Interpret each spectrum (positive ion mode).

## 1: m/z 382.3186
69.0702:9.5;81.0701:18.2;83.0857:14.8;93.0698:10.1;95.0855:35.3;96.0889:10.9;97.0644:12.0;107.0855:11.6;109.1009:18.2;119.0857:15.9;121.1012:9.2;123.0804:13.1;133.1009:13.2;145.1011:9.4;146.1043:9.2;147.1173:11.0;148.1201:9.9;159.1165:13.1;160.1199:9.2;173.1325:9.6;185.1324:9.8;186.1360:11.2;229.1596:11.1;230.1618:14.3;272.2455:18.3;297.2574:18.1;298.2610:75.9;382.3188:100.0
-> Best ion formula, uncertain: C27H41O+. The selected precursor is its M+1 isotope peak. Estimated probability 0.65. RT 7.9 min.

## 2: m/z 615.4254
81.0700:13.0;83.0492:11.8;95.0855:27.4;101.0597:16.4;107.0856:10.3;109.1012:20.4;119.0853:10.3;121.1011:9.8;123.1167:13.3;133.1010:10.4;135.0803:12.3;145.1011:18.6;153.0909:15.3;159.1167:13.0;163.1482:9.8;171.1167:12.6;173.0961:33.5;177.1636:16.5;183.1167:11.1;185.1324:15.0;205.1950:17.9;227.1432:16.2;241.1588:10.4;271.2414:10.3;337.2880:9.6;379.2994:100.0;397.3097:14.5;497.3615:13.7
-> C37H59O7+; most likely C37H58O7 as [M+H]+. No structure assigned. Estimated probability 0.81. RT 7.9 min.
Assigned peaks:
81.0700 = C6H9+
83.0492 = C5H7O+
95.0855 = C7H11+
101.0597 = C5H9O2+
107.0856 = C8H11+
109.1012 = C8H13+
119.0853 = C9H11+
123.1167 = C9H15+
135.0803 = C9H11O+
145.1011 = C11H13+
153.0909 = C9H13O2+
159.1167 = C12H15+
163.1482 = C12H19+
171.1167 = C13H15+
173.0961 = C12H13O+
177.1636 = C13H21+
183.1167 = C14H15+
185.1324 = C14H17+
205.1950 = C15H25+
227.1432 = C16H19O+
241.1588 = C17H21O+
271.2414 = C20H31+
337.2880 = C25H37+
379.2994 = C27H39O+
397.3097 = C27H41O2+
497.3615 = C32H49O4+

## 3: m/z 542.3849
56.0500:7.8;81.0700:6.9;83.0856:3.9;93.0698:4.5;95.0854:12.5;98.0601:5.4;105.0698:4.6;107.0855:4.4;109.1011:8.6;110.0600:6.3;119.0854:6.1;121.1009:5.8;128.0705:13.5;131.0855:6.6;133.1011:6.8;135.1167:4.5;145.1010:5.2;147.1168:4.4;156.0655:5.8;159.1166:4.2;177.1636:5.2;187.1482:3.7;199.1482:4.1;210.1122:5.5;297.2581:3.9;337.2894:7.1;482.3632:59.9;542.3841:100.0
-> Neutral losses: C2H4O2 to 482.3632. Ranked ion formulas (unconfirmed): C33H52NO5+ (score 0.70, explains 100%). Under C33H52NO5+: assigned ions: 482.3632 C31H48NO3+, 337.2894 C25H37+, 297.2581 C22H33+, 210.1122 C11H16NO3+, 199.1482 C15H19+, 187.1482 C14H19+, 177.1636 C13H21+, 159.1166 C12H15+, 156.0655 C7H10NO3+, 147.1168 C11H15+, 145.1010 C11H13+, 135.1167 C10H15+, 131.0855 C10H11+, 119.0854 C9H11+, 109.1011 C8H13+, 107.0855 C8H11+, 105.0698 C8H9+, 95.0854 C7H11+, 93.0698 C7H9+, 83.0856 C6H11+, 81.0700 C6H9+. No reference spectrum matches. RT 8.0 min.

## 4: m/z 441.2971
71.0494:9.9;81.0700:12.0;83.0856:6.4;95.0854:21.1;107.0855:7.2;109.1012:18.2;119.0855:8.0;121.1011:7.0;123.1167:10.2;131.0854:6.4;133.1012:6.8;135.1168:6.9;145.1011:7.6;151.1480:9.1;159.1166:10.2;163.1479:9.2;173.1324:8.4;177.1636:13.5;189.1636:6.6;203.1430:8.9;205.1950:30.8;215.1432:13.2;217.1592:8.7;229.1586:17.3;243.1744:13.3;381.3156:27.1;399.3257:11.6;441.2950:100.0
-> By mass alone: 173.1324 C13H17+, 163.1479 C12H19+, 159.1166 C12H15+, 151.1480 C11H19+, 145.1011 C11H13+, 135.1168 C10H15+, 131.0854 C10H11+, 123.1167 C9H15+, 119.0855 C9H11+, 109.1012 C8H13+, 107.0855 C8H11+, 95.0854 C7H11+, 83.0856 C6H11+, 81.0700 C6H9+, 71.0494 C4H7O+. No formula scored well. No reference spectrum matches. RT 8.1 min.

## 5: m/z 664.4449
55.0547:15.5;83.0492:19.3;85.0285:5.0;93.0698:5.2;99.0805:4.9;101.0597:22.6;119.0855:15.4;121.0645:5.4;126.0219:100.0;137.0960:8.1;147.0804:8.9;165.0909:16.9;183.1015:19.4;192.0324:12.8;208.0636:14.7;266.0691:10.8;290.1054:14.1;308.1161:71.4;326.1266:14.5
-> By mass alone: 137.0960 C9H13O+, 121.0645 C8H9O+, 119.0855 C9H11+, 101.0597 C5H9O2+, 93.0698 C7H9+, 85.0285 C4H5O2+, 83.0492 C5H7O+, 55.0547 C4H7+. No formula scored well. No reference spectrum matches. RT 8.1 min.

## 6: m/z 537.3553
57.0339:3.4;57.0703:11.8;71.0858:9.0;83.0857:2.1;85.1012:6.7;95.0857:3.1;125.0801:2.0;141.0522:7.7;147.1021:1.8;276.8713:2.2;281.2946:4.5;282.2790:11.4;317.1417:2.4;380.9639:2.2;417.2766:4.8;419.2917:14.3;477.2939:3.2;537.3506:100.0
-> By mass alone: 147.1021 C7H15O3+, 95.0857 C7H11+, 85.1012 C6H13+, 83.0857 C6H11+, 71.0858 C5H11+, 57.0703 C4H9+, 57.0339 C3H5O+. No formula scored well. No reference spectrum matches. RT 8.1 min.

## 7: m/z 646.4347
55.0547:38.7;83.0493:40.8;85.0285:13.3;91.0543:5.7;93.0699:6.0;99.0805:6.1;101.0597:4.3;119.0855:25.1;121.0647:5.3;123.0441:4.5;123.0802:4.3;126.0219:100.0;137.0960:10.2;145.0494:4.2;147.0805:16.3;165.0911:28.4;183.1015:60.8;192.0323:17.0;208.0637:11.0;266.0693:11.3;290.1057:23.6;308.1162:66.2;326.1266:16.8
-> By mass alone: 137.0960 C9H13O+, 121.0647 C8H9O+, 119.0855 C9H11+, 99.0805 C6H11O+, 93.0699 C7H9+, 91.0543 C7H7+, 85.0285 C4H5O2+, 83.0493 C5H7O+, 55.0547 C4H7+. No formula scored well. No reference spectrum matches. RT 8.2 min.

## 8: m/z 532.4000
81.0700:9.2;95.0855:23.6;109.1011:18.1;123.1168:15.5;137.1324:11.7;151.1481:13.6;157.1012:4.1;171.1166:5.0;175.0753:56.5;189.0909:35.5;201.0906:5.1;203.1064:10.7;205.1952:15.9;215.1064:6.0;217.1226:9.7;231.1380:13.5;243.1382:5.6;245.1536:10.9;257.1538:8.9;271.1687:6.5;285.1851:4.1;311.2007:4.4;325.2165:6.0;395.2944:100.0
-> Best ion formula, uncertain: C32H54NO5+. Another ion of the same compound would help confirm this. Estimated probability 0.52. RT 8.2 min.
Assigned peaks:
81.0700 = C6H9+
95.0855 = C7H11+
109.1011 = C8H13+
123.1168 = C9H15+
137.1324 = C10H17+
151.1481 = C11H19+
157.1012 = C12H13+
171.1166 = C13H15+
175.0753 = C11H11O2+
189.0909 = C12H13O2+
201.0906 = C13H13O2+
203.1064 = C13H15O2+
205.1952 = C15H25+
215.1064 = C14H15O2+
217.1226 = C14H17O2+
231.1380 = C15H19O2+
243.1382 = C16H19O2+
245.1536 = C16H21O2+
257.1538 = C17H21O2+
271.1687 = C18H23O2+
285.1851 = C19H25O2+

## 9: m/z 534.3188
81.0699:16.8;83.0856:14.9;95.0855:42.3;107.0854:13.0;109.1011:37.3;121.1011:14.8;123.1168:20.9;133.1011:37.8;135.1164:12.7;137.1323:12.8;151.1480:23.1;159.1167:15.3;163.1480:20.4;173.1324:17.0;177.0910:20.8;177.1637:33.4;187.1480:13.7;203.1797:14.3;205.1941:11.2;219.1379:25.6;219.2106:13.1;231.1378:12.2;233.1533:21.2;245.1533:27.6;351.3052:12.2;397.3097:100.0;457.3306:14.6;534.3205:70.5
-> Ranked ion formulas (unconfirmed): C26H49NO8P+ (score 0.58, explains 100%). The first would be C26H48NO8P as [M+H]+. Under C26H49NO8P+: main product ions: 245.1533 C16H21O2+, 233.1533 C15H21O2+, 231.1378 C15H19O2+, 219.2106 C16H27+, 219.1379 C14H19O2+, 205.1941 C15H25+, 203.1797 C15H23+, 187.1480 C14H19+, 177.1637 C13H21+, 177.0910 C11H13O2+, 173.1324 C13H17+, 163.1480 C12H19+, 159.1167 C12H15+, 151.1480 C11H19+, 137.1323 C10H17+, 135.1164 C10H15+, 123.1168 C9H15+, 109.1011 C8H13+, 107.0854 C8H11+, 95.0855 C7H11+, 83.0856 C6H11+, 81.0699 C6H9+. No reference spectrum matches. RT 8.3 min.

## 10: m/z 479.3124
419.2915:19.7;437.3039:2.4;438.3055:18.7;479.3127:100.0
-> C29H44NaO4+; most likely C29H44O4 as [M+Na]+. No structure assigned. Estimated probability 0.71. RT 8.3 min.
Assigned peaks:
419.2915 = C27H40NaO2+
479.3127 = C29H44NaO4+ (precursor)
Candidates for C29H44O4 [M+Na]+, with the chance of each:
CC(=O)OC1CCC2(C)C(=CCC3C2CCC2(C)C3CC(=O)C2C(C)C(=O)CCC(C)C)C1 0.05
Diosgenin acetate, CC(=O)OC1CCC2(C)C(=CCC3C2CCC2(C)C3CC3OC4(CCC(C)CO4)C(C)C32)C1 0.04
CC(=O)OC1CC2C(CCC3=CC(=O)CCC32C)C2CCC(C(C)CCC(=O)C(C)C)C12C 0.03
none of these 0.88

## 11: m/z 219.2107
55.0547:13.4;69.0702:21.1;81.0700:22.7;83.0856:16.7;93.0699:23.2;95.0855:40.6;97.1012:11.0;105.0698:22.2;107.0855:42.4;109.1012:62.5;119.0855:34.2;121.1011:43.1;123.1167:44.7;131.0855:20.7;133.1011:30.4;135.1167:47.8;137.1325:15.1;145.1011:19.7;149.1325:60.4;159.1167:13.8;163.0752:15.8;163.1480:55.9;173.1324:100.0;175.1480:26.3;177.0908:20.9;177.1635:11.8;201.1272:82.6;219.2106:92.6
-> Ion formula C16H27+; adduct and structure open. Estimated probability 1.00. RT 8.3 min.
Assigned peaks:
55.0547 = C4H7+
69.0702 = C5H9+
81.0700 = C6H9+
83.0856 = C6H11+
93.0699 = C7H9+
95.0855 = C7H11+
97.1012 = C7H13+
105.0698 = C8H9+
107.0855 = C8H11+
109.1012 = C8H13+
119.0855 = C9H11+
123.1167 = C9H15+
135.1167 = C10H15+
137.1325 = C10H17+
149.1325 = C11H17+
163.1480 = C12H19+
175.1480 = C13H19+
177.1635 = C13H21+
219.2106 = C16H27+ (precursor)

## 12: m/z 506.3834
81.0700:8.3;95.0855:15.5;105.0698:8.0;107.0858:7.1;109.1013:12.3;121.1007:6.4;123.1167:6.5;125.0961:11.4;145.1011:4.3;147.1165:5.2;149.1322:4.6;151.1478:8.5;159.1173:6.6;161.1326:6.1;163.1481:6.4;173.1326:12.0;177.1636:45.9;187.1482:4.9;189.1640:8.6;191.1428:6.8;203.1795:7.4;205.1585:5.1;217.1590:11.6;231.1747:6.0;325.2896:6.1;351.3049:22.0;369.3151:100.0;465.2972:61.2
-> Best ion formula, uncertain: C30H52NO5+. Estimated probability 0.70. RT 8.3 min.
Assigned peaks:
81.0700 = C6H9+
95.0855 = C7H11+
105.0698 = C8H9+
107.0858 = C8H11+
109.1013 = C8H13+
123.1167 = C9H15+
125.0961 = C8H13O+
145.1011 = C11H13+
147.1165 = C11H15+
149.1322 = C11H17+
151.1478 = C11H19+
159.1173 = C12H15+
161.1326 = C12H17+
163.1481 = C12H19+
173.1326 = C13H17+
177.1636 = C13H21+
187.1482 = C14H19+
189.1640 = C14H21+
191.1428 = C13H19O+
203.1795 = C15H23+
205.1585 = C14H21O+
217.1590 = C15H21O+
231.1747 = C16H23O+
325.2896 = C24H37+
369.3151 = C26H41O+

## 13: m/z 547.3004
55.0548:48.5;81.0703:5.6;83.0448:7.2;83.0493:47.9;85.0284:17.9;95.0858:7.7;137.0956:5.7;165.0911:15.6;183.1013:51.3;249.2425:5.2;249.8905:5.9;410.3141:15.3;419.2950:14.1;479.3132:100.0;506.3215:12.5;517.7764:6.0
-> By mass alone: 95.0858 C7H11+, 85.0284 C4H5O2+, 83.0493 C5H7O+, 81.0703 C6H9+, 55.0548 C4H7+. Ranked ion formulas (unconfirmed): C29H43N2O8+ (score 0.11, explains 75%). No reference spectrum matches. RT 8.4 min.

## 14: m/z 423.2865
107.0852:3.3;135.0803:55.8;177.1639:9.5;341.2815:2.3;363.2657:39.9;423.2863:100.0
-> Best ion formula, uncertain: C26H40NaO3+. Estimated probability 0.65. RT 8.4 min.
Assigned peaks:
107.0852 = C8H11+
135.0803 = C9H11O+
177.1639 = C13H21+
341.2815 = C22H38NaO+
363.2657 = C24H36NaO+
423.2863 = C26H40NaO3+ (precursor)
Candidates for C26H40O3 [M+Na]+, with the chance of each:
Hyrtial, CC(=O)OC1CC2C3(C)CCCC(C)(C)C3CCC2(C)C2CC=C(C=O)CC12C 0.37
CC=C1C(=O)C2C(CCC3(C)C(C(C)C)CCC23)C2(C)CCC(OC(C)=O)CC12 0.05
none of these 0.58

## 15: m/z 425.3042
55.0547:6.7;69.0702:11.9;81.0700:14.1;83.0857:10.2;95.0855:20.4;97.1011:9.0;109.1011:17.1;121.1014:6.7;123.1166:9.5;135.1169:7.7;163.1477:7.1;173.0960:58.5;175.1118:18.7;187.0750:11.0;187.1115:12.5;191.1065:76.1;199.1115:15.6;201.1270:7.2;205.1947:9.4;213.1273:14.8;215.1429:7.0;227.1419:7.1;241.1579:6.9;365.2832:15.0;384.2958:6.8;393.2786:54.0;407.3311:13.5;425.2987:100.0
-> Neutral losses: CH4O to 393.2786, C2H4O2 to 365.2832. Ranked ion formulas (unconfirmed): C28H41O3+ (score 0.66, explains 96%). Under C28H41O3+: fragment formulas: 393.2786 C27H37O2+, 365.2832 C26H37O+, 241.1579 C17H21O+, 215.1429 C15H19O+, 213.1273 C15H17O+, 205.1947 C15H25+, 201.1270 C14H17O+, 199.1115 C14H15O+, 191.1065 C12H15O2+, 187.1115 C13H15O+, 187.0750 C12H11O2+, 175.1118 C12H15O+, 173.0960 C12H13O+, 163.1477 C12H19+, 135.1169 C10H15+, 123.1166 C9H15+, 109.1011 C8H13+, 97.1011 C7H13+, 95.0855 C7H11+, 83.0857 C6H11+, 81.0700 C6H9+, 69.0702 C5H9+, 55.0547 C4H7+. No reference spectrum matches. RT 8.4 min.

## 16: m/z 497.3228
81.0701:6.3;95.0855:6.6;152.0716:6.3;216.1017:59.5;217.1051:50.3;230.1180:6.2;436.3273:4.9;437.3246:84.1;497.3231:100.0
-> By mass alone: 95.0855 C7H11+, 81.0701 C6H9+. No formula scored well. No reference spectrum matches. RT 8.5 min.

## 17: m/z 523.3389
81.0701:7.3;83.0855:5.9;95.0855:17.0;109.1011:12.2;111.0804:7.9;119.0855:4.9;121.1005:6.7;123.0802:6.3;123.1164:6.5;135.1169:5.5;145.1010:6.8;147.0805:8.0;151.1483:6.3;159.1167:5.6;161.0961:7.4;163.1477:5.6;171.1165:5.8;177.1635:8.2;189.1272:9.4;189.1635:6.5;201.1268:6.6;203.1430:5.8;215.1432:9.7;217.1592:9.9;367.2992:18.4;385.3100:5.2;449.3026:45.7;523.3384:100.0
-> By mass alone: 171.1165 C13H15+, 163.1477 C12H19+, 159.1167 C12H15+, 151.1483 C11H19+, 145.1010 C11H13+, 135.1169 C10H15+, 123.1164 C9H15+, 123.0802 C8H11O+, 119.0855 C9H11+, 111.0804 C7H11O+, 109.1011 C8H13+, 95.0855 C7H11+, 83.0855 C6H11+, 81.0701 C6H9+. Ranked ion formulas (unconfirmed): C28H47N2O7+ (score 0.28, explains 96%). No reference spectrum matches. RT 8.5 min.

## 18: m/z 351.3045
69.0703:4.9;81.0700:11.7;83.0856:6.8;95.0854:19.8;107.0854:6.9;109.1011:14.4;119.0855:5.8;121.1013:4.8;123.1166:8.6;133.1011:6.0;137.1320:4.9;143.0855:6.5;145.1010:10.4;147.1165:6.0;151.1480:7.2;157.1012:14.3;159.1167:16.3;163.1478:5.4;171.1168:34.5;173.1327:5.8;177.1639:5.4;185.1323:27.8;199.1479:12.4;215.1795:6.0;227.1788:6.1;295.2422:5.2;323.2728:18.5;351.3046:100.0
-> Best ion formula, uncertain: C26H39+. Estimated probability 0.83. RT 8.6 min.
Assigned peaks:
69.0703 = C5H9+
81.0700 = C6H9+
83.0856 = C6H11+
95.0854 = C7H11+
107.0854 = C8H11+
109.1011 = C8H13+
119.0855 = C9H11+
123.1166 = C9H15+
137.1320 = C10H17+
143.0855 = C11H11+
145.1010 = C11H13+
147.1165 = C11H15+
151.1480 = C11H19+
157.1012 = C12H13+
159.1167 = C12H15+
163.1478 = C12H19+
171.1168 = C13H15+
173.1327 = C13H17+
177.1639 = C13H21+
185.1323 = C14H17+
199.1479 = C15H19+
215.1795 = C16H23+
227.1788 = C17H23+
295.2422 = C22H31+
323.2728 = C24H35+
351.3046 = C26H39+ (precursor)

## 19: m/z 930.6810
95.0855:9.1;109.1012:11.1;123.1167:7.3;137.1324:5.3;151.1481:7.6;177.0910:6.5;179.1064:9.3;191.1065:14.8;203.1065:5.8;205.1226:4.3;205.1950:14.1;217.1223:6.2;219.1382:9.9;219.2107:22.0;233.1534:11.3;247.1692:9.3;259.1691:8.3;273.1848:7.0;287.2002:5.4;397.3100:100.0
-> C58H92NO8+; most likely C29H44O4 as [2M+NH4]+. No structure assigned. Another ion of the same compound would help confirm this. Estimated probability 0.77. RT 8.6 min.
Assigned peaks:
95.0855 = C7H11+
109.1012 = C8H13+
123.1167 = C9H15+
137.1324 = C10H17+
151.1481 = C11H19+
177.0910 = C11H13O2+
179.1064 = C11H15O2+
191.1065 = C12H15O2+
203.1065 = C13H15O2+
205.1226 = C13H17O2+
205.1950 = C15H25+
217.1223 = C14H17O2+
219.1382 = C14H19O2+
219.2107 = C16H27+
233.1534 = C15H21O2+
247.1692 = C16H23O2+
259.1691 = C17H23O2+
273.1848 = C18H25O2+
287.2002 = C19H27O2+
397.3100 = C27H41O2+

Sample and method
Source given for the study: environmental samples
MS platform: Q Exactive
This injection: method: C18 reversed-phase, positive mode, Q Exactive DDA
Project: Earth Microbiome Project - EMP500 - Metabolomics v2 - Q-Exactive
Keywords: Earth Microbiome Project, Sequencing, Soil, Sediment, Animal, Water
